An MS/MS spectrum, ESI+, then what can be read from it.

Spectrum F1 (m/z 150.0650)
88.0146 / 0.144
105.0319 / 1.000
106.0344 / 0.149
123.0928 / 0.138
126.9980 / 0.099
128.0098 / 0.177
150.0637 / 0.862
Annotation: Likely formula C7H7N3O ([M+H]+, ion C7H8N3O+). A better scan would help confirm this. Observed at 1.8 min.
Ranked candidates for C7H7N3O [M+H]+: furo[2,3-d]pyridazin-2-ylmethanamine, NCc1cc2cnncc2o1 (5%); N-diazenylbenzamide, N=NNC(=O)c1ccccc1 (3%); 2-cyclopenta-1,3-dien-1-ylacetyl azide, [N-]=[N+]=NC(=O)CC1=CC=CC1 (3%); not listed (89%)

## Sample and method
MS platform: impact
Sample: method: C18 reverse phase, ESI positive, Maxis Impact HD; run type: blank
Dataset: Malawi Legume Study
